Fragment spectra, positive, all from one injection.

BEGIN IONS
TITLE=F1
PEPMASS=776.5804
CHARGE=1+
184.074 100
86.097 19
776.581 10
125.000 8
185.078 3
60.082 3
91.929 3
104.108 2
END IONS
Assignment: Likely formula C42H82NO9P ([M+H]+, ion C42H83NO9P+). Likely class: Glycerophospholipids. RT = 739 s.
Fragment ions: 776.581: C42H83NO9P+ (precursor) | 125.000: C2H6O4P+ | 86.097: C5H12N+

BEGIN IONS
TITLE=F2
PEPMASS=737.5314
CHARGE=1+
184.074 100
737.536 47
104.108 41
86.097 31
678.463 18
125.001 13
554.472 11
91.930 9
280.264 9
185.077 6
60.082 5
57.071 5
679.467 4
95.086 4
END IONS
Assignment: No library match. Formula: undetermined. Precursor loses C3H9N to 678.463. By mass alone: 104.108 C5H14NO+, 86.097 C5H12N+, 60.082 C3H10N+. RT = 744 s

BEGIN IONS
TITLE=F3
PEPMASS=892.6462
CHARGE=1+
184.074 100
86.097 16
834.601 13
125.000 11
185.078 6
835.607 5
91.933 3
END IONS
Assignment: Best ion formula, uncertain: C51H91NO9P+. RT = 746 s.
Fragment ions: 834.601: C48H85NO8P+ loss of C3H6O | 125.000: C2H6O4P+ | 86.097: C5H12N+

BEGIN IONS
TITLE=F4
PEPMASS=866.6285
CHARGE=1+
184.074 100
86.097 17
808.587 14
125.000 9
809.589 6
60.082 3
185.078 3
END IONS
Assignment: Best ion formula, uncertain: C49H89NO9P+. RT = 750 s.
Fragment ions: 808.587: C46H83NO8P+ loss of C3H6O | 125.000: C2H6O4P+ | 86.097: C5H12N+

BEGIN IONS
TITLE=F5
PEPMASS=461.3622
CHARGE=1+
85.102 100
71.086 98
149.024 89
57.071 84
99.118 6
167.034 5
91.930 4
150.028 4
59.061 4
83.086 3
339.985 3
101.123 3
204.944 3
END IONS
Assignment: Tentatively CC(C)CCCCCCCCOC(=O)c1ccccc1C(=O)OCCCCCCCC(C)C or a related isomer (C29H48O4, [M+H]+). Likely class: Benzene and substituted derivatives. RT = 751 s.
Candidates for C29H48O4 [M+H]+, with the chance of each: CC(C)CCCCCCCCOC(=O)c1ccccc1C(=O)OCCCCCCCC(C)C, p=11% | 1-O-decyl 2-O-undecyl benzene-1,2-dicarboxylate, CCCCCCCCCCCOC(=O)c1ccccc1C(=O)OCCCCCCCCCC, p=8% | CC(C)CCCCCCCCCCOC(=O)c1ccccc1C(=O)OCCCCCC(C)C, p=5% | 1-O-decyl 2-O-(9-methyldecyl) benzene-1,2-dicarboxylate, CCCCCCCCCCOC(=O)c1ccccc1C(=O)OCCCCCCCCC(C)C, p=4% | 2-O-(8-methylnonyl) 1-O-undecyl benzene-1,2-dicarboxylate, CCCCCCCCCCCOC(=O)c1ccccc1C(=O)OCCCCCCCC(C)C, p=3% | none of these, p=69%
Fragment ions: 167.034: C8H7O4+ | 149.024: C8H5O3+ | 99.118: C7H15+ | 85.102: C6H13+ | 71.086: C5H11+ | 57.071: C4H9+

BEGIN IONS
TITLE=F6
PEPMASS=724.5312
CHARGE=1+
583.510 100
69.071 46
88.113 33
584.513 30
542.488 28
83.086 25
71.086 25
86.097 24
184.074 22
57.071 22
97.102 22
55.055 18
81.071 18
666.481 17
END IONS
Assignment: Best ion formula, uncertain: C41H75NO7P+. RT = 752 s.
Fragment ions: 583.510: C39H67O3+ | 97.102: C7H13+ | 88.113: C5H14N+ | 86.097: C5H12N+ | 83.086: C6H11+ | 81.071: C6H9+ | 71.086: C5H11+ | 69.071: C5H9+ | 57.071: C4H9+ | 55.055: C4H7+

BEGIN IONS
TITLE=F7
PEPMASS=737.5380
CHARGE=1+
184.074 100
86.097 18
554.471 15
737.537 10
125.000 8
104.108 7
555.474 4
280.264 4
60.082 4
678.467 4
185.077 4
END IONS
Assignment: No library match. Formula: undetermined. By mass alone: 104.108 C5H14NO+, 86.097 C5H12N+. RT = 753 s

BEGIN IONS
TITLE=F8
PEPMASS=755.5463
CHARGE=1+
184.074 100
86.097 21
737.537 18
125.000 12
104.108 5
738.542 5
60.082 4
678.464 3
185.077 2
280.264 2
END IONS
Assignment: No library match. Formula: undetermined. Precursor loses H2O to 737.537. By mass alone: 104.108 C5H14NO+, 86.097 C5H12N+. RT = 756 s

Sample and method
Organism or sample type: Homo sapiens
Instrument: Q-Exactive
Preparation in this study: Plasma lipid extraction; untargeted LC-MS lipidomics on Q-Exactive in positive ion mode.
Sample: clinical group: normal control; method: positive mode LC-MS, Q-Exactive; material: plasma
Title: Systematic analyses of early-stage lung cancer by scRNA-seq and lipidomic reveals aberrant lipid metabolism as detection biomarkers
